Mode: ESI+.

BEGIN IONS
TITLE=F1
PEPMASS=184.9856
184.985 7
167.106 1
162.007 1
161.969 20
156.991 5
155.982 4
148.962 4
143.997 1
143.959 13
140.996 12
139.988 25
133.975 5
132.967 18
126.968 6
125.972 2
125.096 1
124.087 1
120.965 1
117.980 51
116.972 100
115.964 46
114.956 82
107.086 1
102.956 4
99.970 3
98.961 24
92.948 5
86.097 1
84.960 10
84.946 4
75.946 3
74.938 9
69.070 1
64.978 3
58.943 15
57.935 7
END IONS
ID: Likely inorganic or metal-containing ion. Confidence 0.80. RT = 19.9 min

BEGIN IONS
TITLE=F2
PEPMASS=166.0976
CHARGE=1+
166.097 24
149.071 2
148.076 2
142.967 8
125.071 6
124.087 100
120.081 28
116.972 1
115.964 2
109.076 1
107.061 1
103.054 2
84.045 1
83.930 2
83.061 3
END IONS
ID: Ion C8H12N3O+, likely [M+H]+ of C8H11N3O; structure open. Confidence 0.87. RT = 19.8 min

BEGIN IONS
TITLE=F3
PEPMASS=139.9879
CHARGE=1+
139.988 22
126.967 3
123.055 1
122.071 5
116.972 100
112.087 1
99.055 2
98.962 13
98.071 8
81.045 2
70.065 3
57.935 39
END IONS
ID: Likely inorganic or metal-containing ion. Confidence 0.80. RT = 19.9 min

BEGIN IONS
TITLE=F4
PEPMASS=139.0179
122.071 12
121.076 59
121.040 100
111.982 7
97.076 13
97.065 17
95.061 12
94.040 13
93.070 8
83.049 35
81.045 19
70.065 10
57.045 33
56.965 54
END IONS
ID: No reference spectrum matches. Formula: undetermined. By mass alone: 94.040 C4H4N3+. RT = 19.8 min

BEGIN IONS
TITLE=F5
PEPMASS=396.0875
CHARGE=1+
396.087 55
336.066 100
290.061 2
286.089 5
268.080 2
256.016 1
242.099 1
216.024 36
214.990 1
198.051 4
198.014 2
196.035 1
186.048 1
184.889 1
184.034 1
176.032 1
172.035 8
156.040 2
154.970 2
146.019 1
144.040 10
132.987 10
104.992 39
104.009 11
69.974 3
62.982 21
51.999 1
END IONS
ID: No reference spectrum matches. Formula: undetermined. Mass differences fit C2H4O2 to 336.066, C6H12O6 to 216.024. RT = 19.8 min

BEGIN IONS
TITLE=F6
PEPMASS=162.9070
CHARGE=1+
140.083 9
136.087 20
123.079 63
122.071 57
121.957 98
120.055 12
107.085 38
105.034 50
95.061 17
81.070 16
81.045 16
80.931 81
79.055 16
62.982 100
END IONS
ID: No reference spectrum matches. Formula: undetermined. RT = 20.0 min

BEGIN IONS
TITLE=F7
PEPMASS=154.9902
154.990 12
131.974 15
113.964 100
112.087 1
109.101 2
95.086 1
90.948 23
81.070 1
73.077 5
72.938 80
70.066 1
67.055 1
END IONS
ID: Likely inorganic or metal-containing ion. Confidence 0.80. RT = 19.9 min

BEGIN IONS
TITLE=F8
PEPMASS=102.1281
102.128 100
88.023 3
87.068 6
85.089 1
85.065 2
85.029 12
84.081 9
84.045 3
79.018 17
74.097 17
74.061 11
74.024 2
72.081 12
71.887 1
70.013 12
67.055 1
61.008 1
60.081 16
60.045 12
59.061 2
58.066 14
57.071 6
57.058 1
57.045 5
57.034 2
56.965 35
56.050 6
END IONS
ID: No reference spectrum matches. Formula: undetermined. Mass differences fit C2H4 to 74.097, C3H6 to 60.081, C2H7N to 57.071. By mass alone: 74.097 C4H12N+, 72.081 C4H10N+. RT = 19.8 min

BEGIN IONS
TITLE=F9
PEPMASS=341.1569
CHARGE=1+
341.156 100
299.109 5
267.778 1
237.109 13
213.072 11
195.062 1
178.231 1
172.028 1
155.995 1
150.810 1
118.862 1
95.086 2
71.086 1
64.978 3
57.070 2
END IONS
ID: Ion C15H26NaO7+, likely [M+Na]+ of C15H26O7; structure open. RT = 19.8 min

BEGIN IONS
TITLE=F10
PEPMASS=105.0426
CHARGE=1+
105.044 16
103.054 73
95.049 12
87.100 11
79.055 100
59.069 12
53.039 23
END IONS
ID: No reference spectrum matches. Formula: undetermined. RT = 19.9 min

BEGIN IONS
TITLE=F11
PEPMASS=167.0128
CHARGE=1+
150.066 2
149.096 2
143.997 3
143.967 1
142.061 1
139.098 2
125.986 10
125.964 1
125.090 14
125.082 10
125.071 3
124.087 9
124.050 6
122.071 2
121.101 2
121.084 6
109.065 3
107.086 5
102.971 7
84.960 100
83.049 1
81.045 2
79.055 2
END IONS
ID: Likely inorganic or metal-containing ion. Confidence 0.80. RT = 19.9 min

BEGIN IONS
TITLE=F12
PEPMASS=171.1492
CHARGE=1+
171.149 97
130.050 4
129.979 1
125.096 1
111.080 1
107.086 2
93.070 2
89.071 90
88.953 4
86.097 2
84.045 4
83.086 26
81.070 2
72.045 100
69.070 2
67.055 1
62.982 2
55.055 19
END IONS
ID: Fragment formulas: 89.071 C3H9N2O+, 84.045 C4H6NO+, 83.086 C6H11+, 72.045 C3H6NO+, 55.055 C4H7+. Ion C9H19N2O+, likely [M+H]+ of C9H18N2O; structure open. Confidence 0.89. RT = 19.8 min.
Chance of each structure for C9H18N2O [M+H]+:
  3-Cyclohexyl-1,1-dimethylurea, CN(C)C(=O)NC1CCCCC1 35%
  none of these 65%

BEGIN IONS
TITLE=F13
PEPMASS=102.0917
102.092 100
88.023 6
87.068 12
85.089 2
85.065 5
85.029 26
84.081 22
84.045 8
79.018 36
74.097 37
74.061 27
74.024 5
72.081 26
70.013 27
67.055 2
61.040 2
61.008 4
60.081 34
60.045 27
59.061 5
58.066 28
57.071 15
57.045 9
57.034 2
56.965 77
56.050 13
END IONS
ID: Assigned ions: 74.097 C4H12N+, 60.081 C3H10N+. Tentative composition C5H12NO+. Confidence 0.77. RT = 20.0 min

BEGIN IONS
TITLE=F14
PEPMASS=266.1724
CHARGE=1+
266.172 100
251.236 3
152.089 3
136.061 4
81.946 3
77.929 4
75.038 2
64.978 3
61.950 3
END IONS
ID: Ion formula C13H25NNaO3+; adduct and structure open. This ion alone may not settle the call. RT = 19.9 min

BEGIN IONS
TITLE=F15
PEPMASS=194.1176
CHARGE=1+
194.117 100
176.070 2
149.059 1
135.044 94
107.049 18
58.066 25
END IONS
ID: Fragment formulas: 135.044 C8H7O2+, 107.049 C7H7O+, 58.066 C3H8N+. Tentatively (4-carboxyphenyl)methyl-trimethylazanium, C[N+](C)(C)Cc1ccc(C(=O)O)cc1 (C11H16NO2, [M]+). Confidence 0.58. RT = 19.9 min.
Chance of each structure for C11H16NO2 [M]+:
  (4-carboxyphenyl)methyl-trimethylazanium, C[N+](C)(C)Cc1ccc(C(=O)O)cc1 58%
  (3-carboxyphenyl)methyl-trimethylazanium, C[N+](C)(C)Cc1cccc(C(=O)O)c1 6%
  none of these 36%

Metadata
MS platform: Q Exactive Plus
Run type: blank
Study: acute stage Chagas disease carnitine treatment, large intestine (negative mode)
